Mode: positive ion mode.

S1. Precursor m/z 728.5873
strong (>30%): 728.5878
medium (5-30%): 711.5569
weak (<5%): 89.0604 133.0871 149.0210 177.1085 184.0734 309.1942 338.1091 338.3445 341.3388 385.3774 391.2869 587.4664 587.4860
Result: C38H82NO11+; most likely C38H78O11 as [M+NH4]+. No structure assigned. RT = 249 s.
Possible structures for C38H78O11 [M+NH4]+ (probability): CCCCCCCCCCCCCCCCCCOCCOCCOCCOCCOCCOCCOCCOCCOCCOCCO: 0.46; CCCCCCCCCCCCCCCCOCC(C)OCC(C)OCCOCCOCCOCCOCCOCCOCCOCCO (in silico): 0.03; none of these: 0.51
Annotated peaks: 341.3388 = C22H45O2+; 711.5569 = C38H79O11+ (NH3 lost); 728.5878 = precursor

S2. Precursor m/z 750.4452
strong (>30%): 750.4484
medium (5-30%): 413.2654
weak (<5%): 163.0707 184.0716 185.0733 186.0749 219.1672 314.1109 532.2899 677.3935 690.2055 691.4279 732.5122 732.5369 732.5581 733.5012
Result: Tentatively CC(C)(C)c1cc(Cn2c(=O)n(Cc3cc(C(C)(C)C)c(O)c(C(C)(C)C)c3)c(=O)n(Cc3cc(C(C)(C)C)c(O)c(C(C)(C)C)c3)c2=O)ccc1O (C44H61N3O6, [M+Na]+). Another ion of the same compound would help confirm this. RT = 257 s.
Annotated peaks: 163.0707 = C5H11N2O4+; 184.0716 = C7H10N3O3+; 314.1109 = C14H17N3NaO4+; 691.4279 = C42H58N3NaO4+•; 750.4484 = precursor

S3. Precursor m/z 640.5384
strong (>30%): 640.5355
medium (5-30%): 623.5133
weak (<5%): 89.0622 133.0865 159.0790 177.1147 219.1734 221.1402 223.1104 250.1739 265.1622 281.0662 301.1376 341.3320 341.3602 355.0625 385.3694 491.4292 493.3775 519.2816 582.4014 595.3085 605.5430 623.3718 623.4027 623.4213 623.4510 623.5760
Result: Mass differences fit NH3 to 623.5133. Low-mass fragments fit 133.0865 C6H13O3+. RT = 259 s

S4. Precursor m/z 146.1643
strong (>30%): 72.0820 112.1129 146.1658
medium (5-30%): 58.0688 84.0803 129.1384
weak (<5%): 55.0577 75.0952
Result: Best ion formula, uncertain: C7H20N3+. A better scan would help confirm this. RT = 262 s

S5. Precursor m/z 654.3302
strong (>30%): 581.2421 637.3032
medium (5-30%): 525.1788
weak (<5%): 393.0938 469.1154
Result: Tentatively CC(C)(C)c1ccc(OP2(=O)OCC3(CO2)COP(=O)(Oc2ccc(C(C)(C)C)cc2C(C)(C)C)OC3)c(C(C)(C)C)c1 (C33H50O8P2, [M+NH4]+). RT = 269 s.
Possible structures for C33H50O8P2 [M+NH4]+ (probability): CC(C)(C)c1ccc(OP2(=O)OCC3(CO2)COP(=O)(Oc2ccc(C(C)(C)C)cc2C(C)(C)C)OC3)c(C(C)(C)C)c1: 0.63; none of these: 0.37
Annotated peaks: 525.1788 = C25H35O8P2+; 581.2421 = C29H43O8P2+ (C4H11N lost); 637.3032 = C33H51O8P2+ (NH3 lost)

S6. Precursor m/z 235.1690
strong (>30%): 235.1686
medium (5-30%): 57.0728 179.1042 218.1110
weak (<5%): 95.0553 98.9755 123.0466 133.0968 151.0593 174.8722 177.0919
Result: Best ion formula, uncertain: C15H23O2+. A better scan would help confirm this. RT = 273 s

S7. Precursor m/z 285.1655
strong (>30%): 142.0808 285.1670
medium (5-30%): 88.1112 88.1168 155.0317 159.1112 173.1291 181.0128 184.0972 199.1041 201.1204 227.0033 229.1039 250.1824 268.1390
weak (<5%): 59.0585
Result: Mass differences fit NH3 to 268.1390, C4H8 to 229.1039. Low-mass fragments fit 88.1112 C5H14N+. RT = 275 s

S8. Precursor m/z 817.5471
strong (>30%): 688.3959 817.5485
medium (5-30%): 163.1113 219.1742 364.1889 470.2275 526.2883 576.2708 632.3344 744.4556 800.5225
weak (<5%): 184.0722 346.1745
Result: Best ion formula, uncertain: C46H78N2O8P+. Another ion of the same compound would help confirm this. RT = 303 s.
Annotated peaks: 163.1113 = C11H15O+; 219.1742 = C15H23O+; 470.2275 = C23H37NO7P+; 576.2708 = C30H43NO8P+; 632.3344 = C34H51NO8P+; 688.3959 = C38H59NO8P+; 744.4556 = C42H67NO8P+ (C4H11N lost); 800.5225 = C46H75NO8P+ (NH3 lost); 817.5485 = precursor

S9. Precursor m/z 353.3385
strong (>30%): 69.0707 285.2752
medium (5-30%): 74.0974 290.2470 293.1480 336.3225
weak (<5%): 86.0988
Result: Mass differences fit C5H8 to 285.2752. Low-mass fragments fit 74.0974 C4H12N+, 69.0707 C5H9+. RT = 309 s

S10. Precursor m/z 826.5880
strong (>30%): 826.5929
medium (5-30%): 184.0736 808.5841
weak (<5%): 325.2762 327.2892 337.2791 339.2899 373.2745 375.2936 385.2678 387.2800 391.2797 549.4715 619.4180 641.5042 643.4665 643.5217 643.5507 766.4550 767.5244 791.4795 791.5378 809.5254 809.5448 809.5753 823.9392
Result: A weak lead: PC 38:4;O, C46H84NO9P, [M+H]+. A better scan would help confirm this. RT = 321 s.
Annotated peaks: 184.0736 = C5H15NO4P+; 327.2892 = C20H39O3+; 339.2899 = C21H39O3+; 643.4665 = C36H68O7P+; 643.5217 = C41H72O3P+; 767.5244 = C43H76O9P+ (C3H9N lost); 808.5841 = C46H83NO8P+ (H2O lost); 826.5929 = precursor

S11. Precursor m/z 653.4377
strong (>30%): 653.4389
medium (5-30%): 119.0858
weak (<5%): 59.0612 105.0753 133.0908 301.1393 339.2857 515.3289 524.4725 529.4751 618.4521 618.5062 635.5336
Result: Best ion formula, uncertain: C40H61O7+. Another ion of the same compound would help confirm this. RT = 327 s.
Annotated peaks: 119.0858 = C9H11+; 653.4389 = precursor

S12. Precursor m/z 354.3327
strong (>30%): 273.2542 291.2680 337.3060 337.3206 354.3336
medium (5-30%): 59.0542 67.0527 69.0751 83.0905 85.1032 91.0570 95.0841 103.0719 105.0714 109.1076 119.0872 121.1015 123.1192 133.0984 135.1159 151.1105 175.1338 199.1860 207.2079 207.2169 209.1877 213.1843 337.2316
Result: Best ion formula, uncertain: C22H44NO2+. A better scan would help confirm this. RT = 334 s

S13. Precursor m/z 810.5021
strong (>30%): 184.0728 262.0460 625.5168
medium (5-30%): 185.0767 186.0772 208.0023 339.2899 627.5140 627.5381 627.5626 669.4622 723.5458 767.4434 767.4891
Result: Best ion formula, uncertain: C45H74NNaO8P+. Another ion of the same compound would help confirm this. RT = 361 s.
Annotated peaks: 339.2899 = C21H39O3+; 627.5626 = C41H73NO3+•

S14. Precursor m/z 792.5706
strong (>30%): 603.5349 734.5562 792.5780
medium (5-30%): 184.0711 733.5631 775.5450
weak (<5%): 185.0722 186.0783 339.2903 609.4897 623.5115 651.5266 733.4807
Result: Ion formula C42H83NO10P+; adduct and structure open. RT = 368 s.
Annotated peaks: 603.5349 = C39H71O4+; 775.5450 = C42H80O10P+ (NH3 lost); 792.5780 = precursor

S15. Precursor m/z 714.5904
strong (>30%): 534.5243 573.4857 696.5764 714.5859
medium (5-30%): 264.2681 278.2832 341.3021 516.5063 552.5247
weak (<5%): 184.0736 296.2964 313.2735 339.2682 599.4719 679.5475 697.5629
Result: A weak lead: HexCer 35:1;O2, C41H79NO8, [M+H]+. RT = 385 s.
Annotated peaks: 264.2681 = C18H34N+; 278.2832 = C19H36N+; 534.5243 = C35H68NO2+; 696.5764 = C41H78NO7+ (H2O lost); 714.5859 = precursor

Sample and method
Study design: Lipidomics of HuH-7_Lok liver cells with stable overexpression of NAFLD-associated genes (TM6SF2 wild type and E167K variant) or antisense knockdown, grown in delipidated serum medium and loaded with oleic acid. The design compares variant and wild-type overexpression with vector controls, and knockdown with scrambled controls.
Run type: pooled QC
Method: positive mode QTOF
Title: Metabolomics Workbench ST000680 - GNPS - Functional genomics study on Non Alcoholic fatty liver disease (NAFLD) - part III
Tags: Metabolomics Workbench, ST000680, MS analysis
